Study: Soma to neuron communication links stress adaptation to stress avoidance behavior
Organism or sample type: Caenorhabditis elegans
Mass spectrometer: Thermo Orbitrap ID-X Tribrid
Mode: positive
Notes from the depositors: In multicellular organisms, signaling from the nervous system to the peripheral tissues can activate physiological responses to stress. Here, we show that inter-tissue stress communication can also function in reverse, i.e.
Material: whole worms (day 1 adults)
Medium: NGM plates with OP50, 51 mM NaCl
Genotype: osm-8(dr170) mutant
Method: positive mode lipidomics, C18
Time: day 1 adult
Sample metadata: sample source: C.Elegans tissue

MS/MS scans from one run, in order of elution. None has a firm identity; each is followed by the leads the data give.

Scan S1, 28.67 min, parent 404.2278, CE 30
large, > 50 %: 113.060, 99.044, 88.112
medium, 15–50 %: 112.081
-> Tentative composition C19H34NO8+. This scan alone may not settle the call. The spectrum may be mixed.
Fragment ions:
  88.112 C5H14N+
  99.044 C5H7O2+
  113.060 C6H9O2+

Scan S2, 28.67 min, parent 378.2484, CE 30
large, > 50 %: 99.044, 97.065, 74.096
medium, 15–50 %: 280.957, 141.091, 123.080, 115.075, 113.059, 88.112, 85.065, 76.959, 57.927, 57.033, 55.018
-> Tentative composition C18H36NO7+. The spectrum may be mixed.
Fragment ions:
  55.018 C3H3O+
  57.033 C3H5O+
  85.065 C5H9O+
  97.065 C6H9O+
  99.044 C5H7O2+
  113.059 C6H9O2+
  115.075 C6H11O2+
  123.080 C8H11O+
  141.091 C8H13O2+

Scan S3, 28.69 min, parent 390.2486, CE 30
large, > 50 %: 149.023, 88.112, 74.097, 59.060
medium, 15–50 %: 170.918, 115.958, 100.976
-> Tentative composition C19H36NO7+. This scan alone may not settle the call.
Fragment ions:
  74.097 C4H12N+
  88.112 C5H14N+
  149.023 C8H5O3+

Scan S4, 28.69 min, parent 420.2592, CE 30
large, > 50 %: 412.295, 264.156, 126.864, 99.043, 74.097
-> Tentative composition C20H38NO8+.
Fragment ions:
  74.097 C4H12N+
  99.043 C5H7O2+

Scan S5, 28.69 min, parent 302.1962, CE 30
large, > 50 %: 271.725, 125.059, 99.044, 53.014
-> Tentative composition C15H28NO5+.
Fragment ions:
  99.044 C5H7O2+
  125.059 C7H9O2+ (C8H19NO3 lost)

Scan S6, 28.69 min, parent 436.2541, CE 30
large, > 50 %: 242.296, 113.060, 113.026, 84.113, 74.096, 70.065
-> Tentative composition C20H38NO9+. This ion alone may not settle the call.
Fragment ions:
  70.065 C4H8N+
  74.096 C4H12N+
  113.060 C6H9O2+

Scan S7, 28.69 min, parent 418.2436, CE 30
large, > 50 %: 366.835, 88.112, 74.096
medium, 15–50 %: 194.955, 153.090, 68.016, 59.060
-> Tentative composition C20H36NO8+. This scan alone may not settle the call. The spectrum may be mixed.
Fragment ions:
  74.096 C4H12N+
  88.112 C5H14N+
  153.090 C9H13O2+

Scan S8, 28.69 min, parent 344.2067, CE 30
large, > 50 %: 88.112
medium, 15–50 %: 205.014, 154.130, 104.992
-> Tentative composition C17H30NO6+. This scan alone may not settle the call.
Fragment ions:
  88.112 C5H14N+

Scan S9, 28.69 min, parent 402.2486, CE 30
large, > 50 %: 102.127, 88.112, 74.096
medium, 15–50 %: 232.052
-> Tentative composition C20H36NO7+. This scan alone may not settle the call. The spectrum may be mixed.
Fragment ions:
  74.096 C4H12N+
  88.112 C5H14N+
  102.127 C6H16N+

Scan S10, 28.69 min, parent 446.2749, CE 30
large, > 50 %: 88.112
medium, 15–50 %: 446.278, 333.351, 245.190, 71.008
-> Tentative composition C22H40NO8+. This ion alone may not settle the call. The spectrum may be mixed.
Fragment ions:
  88.112 C5H14N+
  245.190 C17H25O+
  446.278 precursor

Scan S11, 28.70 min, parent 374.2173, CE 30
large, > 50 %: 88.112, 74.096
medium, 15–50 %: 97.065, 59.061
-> Tentative composition C18H32NO7+. This scan alone may not settle the call. The spectrum may be mixed.
Fragment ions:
  74.096 C4H12N+
  88.112 C5H14N+
  97.065 C6H9O+

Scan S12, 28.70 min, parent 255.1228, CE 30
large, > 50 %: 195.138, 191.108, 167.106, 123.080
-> Tentative composition C13H19O5+. This scan alone may not settle the call. The spectrum may be mixed.
Fragment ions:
  123.080 C8H11O+ (C5H8O4 lost)
  167.106 C10H15O2+ (C3H4O3 lost)

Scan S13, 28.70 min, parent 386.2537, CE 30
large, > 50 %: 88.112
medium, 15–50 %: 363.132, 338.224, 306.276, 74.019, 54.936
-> Tentative composition C20H36NO6+. Much of the strong signal is not assigned to this ion. The spectrum may be mixed.

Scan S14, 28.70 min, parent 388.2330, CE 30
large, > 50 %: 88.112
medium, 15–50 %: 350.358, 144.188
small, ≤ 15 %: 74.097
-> Tentative composition C19H34NO7+. This scan alone may not settle the call. The spectrum may be mixed.
Fragment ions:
  74.097 C4H12N+
  88.112 C5H14N+

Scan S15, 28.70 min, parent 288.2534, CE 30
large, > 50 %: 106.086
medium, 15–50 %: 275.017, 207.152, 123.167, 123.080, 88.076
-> [M+H]+ of C16H33NO3; a weak lead is Lauryl diethanolamide, CCCCCCCCCCCC(=O)N(CCO)CCO or something close to it. The spectrum may be mixed.
Candidates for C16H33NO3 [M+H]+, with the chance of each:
  Lauryl diethanolamide, CCCCCCCCCCCC(=O)N(CCO)CCO, p=48%
  something else, p=52%
Fragment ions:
  88.076 C4H10NO+
  106.086 C4H12NO2+ (C12H22O lost)
  123.080 C8H11O+ (C8H23NO2 lost)
